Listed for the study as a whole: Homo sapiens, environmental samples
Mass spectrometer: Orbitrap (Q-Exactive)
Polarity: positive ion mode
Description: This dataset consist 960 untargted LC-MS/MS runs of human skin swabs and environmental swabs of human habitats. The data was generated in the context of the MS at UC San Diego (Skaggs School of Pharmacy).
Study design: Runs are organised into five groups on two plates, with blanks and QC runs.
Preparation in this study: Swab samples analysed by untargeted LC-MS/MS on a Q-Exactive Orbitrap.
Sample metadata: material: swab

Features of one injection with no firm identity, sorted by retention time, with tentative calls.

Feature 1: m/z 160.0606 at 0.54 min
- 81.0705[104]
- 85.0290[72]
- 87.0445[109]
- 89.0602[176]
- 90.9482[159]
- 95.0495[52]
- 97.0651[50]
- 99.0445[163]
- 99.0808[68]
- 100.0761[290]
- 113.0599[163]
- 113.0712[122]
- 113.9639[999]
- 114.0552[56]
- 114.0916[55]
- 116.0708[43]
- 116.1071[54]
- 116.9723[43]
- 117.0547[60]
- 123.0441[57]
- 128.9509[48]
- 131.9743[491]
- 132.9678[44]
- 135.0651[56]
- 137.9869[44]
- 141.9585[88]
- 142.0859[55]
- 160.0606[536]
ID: Best ion formula, uncertain: C6H10NO4+. This spectrum alone may not be enough to confirm it. Much of the strong signal is not assigned to this ion.

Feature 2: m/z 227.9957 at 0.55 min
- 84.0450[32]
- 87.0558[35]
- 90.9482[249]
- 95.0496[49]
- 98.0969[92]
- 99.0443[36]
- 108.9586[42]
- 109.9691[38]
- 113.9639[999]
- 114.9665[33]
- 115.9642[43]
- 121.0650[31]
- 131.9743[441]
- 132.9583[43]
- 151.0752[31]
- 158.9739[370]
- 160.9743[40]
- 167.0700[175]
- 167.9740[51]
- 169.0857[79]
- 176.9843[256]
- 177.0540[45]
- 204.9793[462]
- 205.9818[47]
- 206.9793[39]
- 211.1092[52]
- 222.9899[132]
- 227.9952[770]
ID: Likely iron adduct ion: FeC7H10NO4+.

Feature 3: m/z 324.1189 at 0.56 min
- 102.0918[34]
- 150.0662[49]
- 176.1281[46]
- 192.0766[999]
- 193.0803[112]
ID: Losses from the precursor: C5H8O4 to 192.0766. Candidate ion formulas, none certain: C14H18N3O6+ (86% of fragment height). Top candidate: [M+H]+ of C14H17N3O6. If C14H18N3O6+: fragment formulas: 192.0766 C9H10N3O2+, 150.0662 C7H8N3O+. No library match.

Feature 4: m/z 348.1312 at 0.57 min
- 84.0821[18]
- 86.0978[57]
- 87.0564[20] C3H7N2O+
- 99.0450[35] C5H7O2+
- 102.0562[22]
- 113.0717[35] C5H9N2O+
- 114.0561[19] C5H8NO2+
- 116.0723[44]
- 140.0705[39] C7H10NO2+
- 167.0719[20]
- 171.1013[115] C9H15O3+
- 173.1306[21]
- 176.0819[104] C9H10N3O+
- 188.0815[109] C10H10N3O+
- 203.0957[133]
- 204.9819[24]
- 214.0607[115] C11H8N3O2+
- 216.0880[459] C10H10N5O+
- 217.0944[60] C7H13N4O4+
- 231.0901[56] C13H13NO3+•
- 257.1118[22]
- 259.0829[91] C12H11N4O3+
- 277.0967[64] C15H11N5O+•
- 290.1955[136]
- 303.0765[25]
- 303.1083[473] C14H15N4O4+
- 304.1115[111]
- 348.1297[999] C15H18N5O5+ precursor
ID: [M+H]+ of C15H17N5O5; probably Kinetin Riboside, OCC1OC(n2cnc3c(NCc4ccco4)ncnc32)C(O)C1O or a near isomer.
Ranked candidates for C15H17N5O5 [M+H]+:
Kinetin Riboside, OCC1OC(n2cnc3c(NCc4ccco4)ncnc32)C(O)C1O: 47%
CC#Cc1nc(N)c2c(C(N)=O)cn(C3OC(CO)C(O)C3O)c2n1: 6%
none of these: 47%

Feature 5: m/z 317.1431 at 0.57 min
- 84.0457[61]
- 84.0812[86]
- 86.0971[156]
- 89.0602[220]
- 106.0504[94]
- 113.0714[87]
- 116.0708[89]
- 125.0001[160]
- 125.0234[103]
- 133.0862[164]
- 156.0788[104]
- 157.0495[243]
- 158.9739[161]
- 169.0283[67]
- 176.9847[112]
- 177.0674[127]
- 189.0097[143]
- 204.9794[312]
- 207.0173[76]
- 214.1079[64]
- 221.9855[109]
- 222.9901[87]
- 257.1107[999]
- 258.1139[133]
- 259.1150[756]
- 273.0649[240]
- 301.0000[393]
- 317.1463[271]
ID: Likely calcium adduct ion: CaC14H28NO2Cl+.

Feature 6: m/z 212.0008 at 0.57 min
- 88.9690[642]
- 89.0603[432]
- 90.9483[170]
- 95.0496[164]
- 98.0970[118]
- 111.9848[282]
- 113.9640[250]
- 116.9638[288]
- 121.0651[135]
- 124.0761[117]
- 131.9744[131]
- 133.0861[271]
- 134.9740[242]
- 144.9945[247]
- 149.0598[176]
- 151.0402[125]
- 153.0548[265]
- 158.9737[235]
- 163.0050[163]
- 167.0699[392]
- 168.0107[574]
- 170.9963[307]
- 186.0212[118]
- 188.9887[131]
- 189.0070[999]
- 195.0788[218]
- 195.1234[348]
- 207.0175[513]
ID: Likely iron adduct ion: FeC7H10NO3+. This scan alone may not settle the call.

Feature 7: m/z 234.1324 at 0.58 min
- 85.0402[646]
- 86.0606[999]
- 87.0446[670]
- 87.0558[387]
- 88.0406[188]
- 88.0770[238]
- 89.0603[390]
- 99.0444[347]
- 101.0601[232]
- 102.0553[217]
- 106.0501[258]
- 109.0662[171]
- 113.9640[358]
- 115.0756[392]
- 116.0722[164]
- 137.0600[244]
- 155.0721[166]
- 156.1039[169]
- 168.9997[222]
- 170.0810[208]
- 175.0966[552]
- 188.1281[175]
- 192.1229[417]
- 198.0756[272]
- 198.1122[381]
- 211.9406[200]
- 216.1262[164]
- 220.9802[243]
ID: Best ion formula, uncertain: C10H20NO5+. This scan alone may not settle the call.

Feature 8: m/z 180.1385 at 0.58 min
- 87.0447[98]
- 88.0762[205] C4H10NO+
- 90.9480[79]
- 91.0547[958] C7H7+
- 93.0705[108] C7H9+
- 95.0496[160] C6H7O+
- 99.0445[141]
- 107.0497[89] C7H7O+
- 107.0859[98] C8H11+
- 109.0651[84] C7H9O+
- 111.0807[75] C7H11O+
- 111.9687[290]
- 112.9670[110]
- 113.9639[83]
- 121.0651[152] C8H9O+
- 123.0446[117]
- 129.9791[98]
- 135.0806[218] C9H11O+
- 136.0756[168] C8H10NO+
- 137.0599[83]
- 139.0755[93]
- 154.0520[79]
- 158.9739[135]
- 162.0910[103]
- 163.0525[79]
- 163.0772[123]
- 164.0723[76]
- 180.1382[999] C11H18NO+ precursor
ID: Best ion formula, uncertain: C11H18NO+.

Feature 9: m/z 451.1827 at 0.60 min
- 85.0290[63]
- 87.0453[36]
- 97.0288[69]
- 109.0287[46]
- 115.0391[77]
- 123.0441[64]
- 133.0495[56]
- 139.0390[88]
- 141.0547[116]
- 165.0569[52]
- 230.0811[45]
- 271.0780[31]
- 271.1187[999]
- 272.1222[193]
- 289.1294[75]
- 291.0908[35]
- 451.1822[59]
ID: Losses from the precursor: C6H12O6 to 271.1187. By mass alone: 141.0547 C7H9O3+, 123.0441 C7H7O2+, 115.0391 C5H7O3+, 97.0288 C5H5O2+, 85.0290 C4H5O2+. No confident formula. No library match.

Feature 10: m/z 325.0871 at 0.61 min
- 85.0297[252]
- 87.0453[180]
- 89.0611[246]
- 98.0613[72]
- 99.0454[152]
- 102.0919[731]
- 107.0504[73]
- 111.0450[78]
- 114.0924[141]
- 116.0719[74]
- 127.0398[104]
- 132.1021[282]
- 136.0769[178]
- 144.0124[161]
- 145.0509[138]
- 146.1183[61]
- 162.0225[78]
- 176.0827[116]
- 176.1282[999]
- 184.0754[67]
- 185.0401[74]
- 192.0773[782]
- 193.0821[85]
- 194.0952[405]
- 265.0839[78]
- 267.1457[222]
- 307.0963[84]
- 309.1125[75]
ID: By mass alone: 127.0398 C6H7O3+, 111.0450 C6H7O2+, 102.0919 C5H12NO+. No confident formula. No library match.

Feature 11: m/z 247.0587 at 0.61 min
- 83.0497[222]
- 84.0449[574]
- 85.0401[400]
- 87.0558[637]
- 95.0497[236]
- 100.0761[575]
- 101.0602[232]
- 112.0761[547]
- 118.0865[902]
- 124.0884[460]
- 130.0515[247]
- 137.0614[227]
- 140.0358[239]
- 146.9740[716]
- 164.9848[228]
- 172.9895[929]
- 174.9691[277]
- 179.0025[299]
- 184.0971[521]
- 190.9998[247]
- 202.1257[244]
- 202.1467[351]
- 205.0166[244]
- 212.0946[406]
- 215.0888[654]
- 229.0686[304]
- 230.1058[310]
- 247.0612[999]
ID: By mass alone: 118.0865 C5H12NO2+, 112.0761 C6H10NO+, 101.0602 C5H9O2+, 100.0761 C5H10NO+, 95.0497 C6H7O+, 87.0558 C3H7N2O+, 85.0401 C3H5N2O+, 84.0449 C4H6NO+, 83.0497 C5H7O+. Commonly read as 84.0449 (glutamate or glutamine fragment), though other structures fit. No confident formula. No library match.

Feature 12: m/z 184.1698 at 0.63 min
- 84.0813[36]
- 95.0496[55] C6H7O+
- 96.0812[32]
- 97.0652[37]
- 102.0917[999] C5H12NO+
- 103.0949[72]
- 112.0761[34]
- 113.0599[43]
- 113.9639[63]
- 116.9722[43]
- 117.9799[74]
- 121.0650[40]
- 125.0346[55]
- 125.0598[56]
- 126.0915[43] C7H12NO+
- 139.0754[45]
- 140.0705[92]
- 141.0546[119]
- 142.0497[71]
- 153.0547[41]
- 184.1694[189] C11H22NO+ precursor
ID: Ion C11H22NO+, likely [M+H]+ of C11H21NO; structure open.

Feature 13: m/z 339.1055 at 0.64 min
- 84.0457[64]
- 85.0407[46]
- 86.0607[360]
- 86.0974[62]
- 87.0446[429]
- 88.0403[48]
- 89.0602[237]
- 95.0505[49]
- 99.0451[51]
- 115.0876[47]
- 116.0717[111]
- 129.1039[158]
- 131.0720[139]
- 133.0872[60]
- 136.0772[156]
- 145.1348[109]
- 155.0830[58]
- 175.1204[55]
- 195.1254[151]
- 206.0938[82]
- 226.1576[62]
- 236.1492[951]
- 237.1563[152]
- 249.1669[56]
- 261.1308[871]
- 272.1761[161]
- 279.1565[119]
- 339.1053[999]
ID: By mass alone: 89.0602 C4H9O2+, 87.0446 C4H7O2+, 86.0607 C4H8NO+. Commonly read as 89.0602 (polyethylene glycol unit), though other structures fit. No confident formula. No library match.

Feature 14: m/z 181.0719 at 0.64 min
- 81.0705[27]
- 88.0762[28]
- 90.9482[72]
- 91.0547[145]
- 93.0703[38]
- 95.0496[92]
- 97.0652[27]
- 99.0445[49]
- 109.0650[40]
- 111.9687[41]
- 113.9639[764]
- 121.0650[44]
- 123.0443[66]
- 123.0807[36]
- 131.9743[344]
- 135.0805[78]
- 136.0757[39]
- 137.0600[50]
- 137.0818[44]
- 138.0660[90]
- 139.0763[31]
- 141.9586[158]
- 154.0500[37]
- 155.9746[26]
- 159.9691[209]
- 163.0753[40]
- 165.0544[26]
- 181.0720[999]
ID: Best ion formula, uncertain: C7H9N4O2+. Much of the strong signal is not assigned to this ion.

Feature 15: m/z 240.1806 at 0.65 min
- 89.0602[475] C4H9O2+
- 103.0394[39]
- 107.0706[51] C4H11O3+ (piece *OCCOCCO)
- 133.0860[282]
- 151.0965[51] C6H15O4+ (piece *OCCOCCOCCO)
- 177.1122[62]
- 195.1227[999] C8H19O5+
- 196.1259[115]
ID: [M+NH4]+ of C10H22O5, probably 3,6,9,12-Tetraoxatetradecan-1-ol, CCOCCOCCOCCOCCO.
Ranked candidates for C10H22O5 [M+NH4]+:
3,6,9,12-Tetraoxatetradecan-1-ol, CCOCCOCCOCCOCCO: 73%
none of these: 27%

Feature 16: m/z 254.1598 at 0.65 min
- 77.0604[62] C3H9O2+
- 87.0446[369] C4H7O2+
- 88.0406[36]
- 89.0602[142] C4H9O2+
- 103.0394[322] C4H7O3+
- 103.0758[83] C5H11O2+
- 106.0502[71]
- 107.0707[64] C4H11O3+
- 113.9653[41]
- 133.0862[54]
- 149.0253[91]
- 162.0932[31]
- 163.0965[800] C7H15O4+
- 164.1001[71]
- 165.0912[33]
- 187.0295[32]
- 190.0525[37]
- 191.0922[288] C8H15O5+
- 209.1020[999] C8H17O6+
- 210.0791[40]
- 210.1088[108]
- 219.0795[31]
- 230.9955[72]
- 237.0900[76]
- 254.1597[136] C10H24NO6+ precursor
ID: Ion C10H24NO6+, likely [M+NH4]+ of C10H20O6; structure open.

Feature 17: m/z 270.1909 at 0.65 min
- 87.0446[599] C4H7O2+
- 90.9490[61]
- 95.0506[73]
- 97.0410[60]
- 97.0659[46] C6H9O+
- 99.0451[44] C5H7O2+
- 109.0661[60]
- 112.0883[64]
- 113.0724[103]
- 113.9653[55]
- 116.0721[62]
- 130.0974[121]
- 131.0717[66]
- 137.0607[51] C8H9O2+
- 166.0875[53]
- 175.0965[999] C8H15O4+
- 176.1002[111]
- 179.0841[60]
- 184.9897[116]
- 187.0090[66]
- 193.1085[121]
- 203.0000[470]
- 211.1104[58]
- 213.0266[80]
- 221.0106[102]
- 230.9985[54]
- 249.0096[70]
- 255.1857[53]
ID: Ion C11H28NO6+, likely [M+NH4]+ of C11H24O6; structure open. This scan alone may not settle the call.

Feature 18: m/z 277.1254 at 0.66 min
- 85.0402[93]
- 86.0606[254]
- 87.0446[300] C4H7O2+
- 89.0602[186] C4H9O2+
- 95.0499[102] C6H7O+
- 102.0554[103]
- 109.0663[65]
- 111.0454[58]
- 116.0719[65]
- 123.0456[65]
- 131.0717[76]
- 133.0875[58]
- 136.0771[68]
- 149.0232[109]
- 157.0878[58]
- 163.0275[101]
- 189.0451[58]
- 195.1249[70]
- 207.0568[74]
- 218.9980[64]
- 219.1255[59]
- 233.0693[236]
- 236.1490[337]
- 251.0809[145]
- 259.1150[999] C10H20NaO6+
- 260.1178[159]
- 261.0900[55]
- 277.1255[891] C10H22NaO7+ precursor
ID: Best ion formula, uncertain: C10H22NaO7+. This spectrum alone may not be enough to confirm it.

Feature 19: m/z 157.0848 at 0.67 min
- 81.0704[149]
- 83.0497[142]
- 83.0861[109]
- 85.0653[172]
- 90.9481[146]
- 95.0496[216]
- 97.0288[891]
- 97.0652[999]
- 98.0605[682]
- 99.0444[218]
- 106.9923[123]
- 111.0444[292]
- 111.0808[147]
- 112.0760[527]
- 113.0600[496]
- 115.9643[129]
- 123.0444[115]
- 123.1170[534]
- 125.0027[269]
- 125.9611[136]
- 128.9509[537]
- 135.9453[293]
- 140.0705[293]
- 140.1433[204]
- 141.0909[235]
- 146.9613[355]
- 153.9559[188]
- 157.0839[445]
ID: Losses from the precursor: CH2O2 to 111.0808, C2H6O to 111.0444. By mass alone: 113.0600 C6H9O2+, 112.0760 C6H10NO+, 111.0808 C7H11O+, 111.0444 C6H7O2+, 99.0444 C5H7O2+, 98.0605 C5H8NO+, 97.0652 C6H9O+, 97.0288 C5H5O2+, 95.0496 C6H7O+, 85.0653 C5H9O+, 83.0861 C6H11+, 83.0497 C5H7O+, 81.0704 C6H9+. No confident formula. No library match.
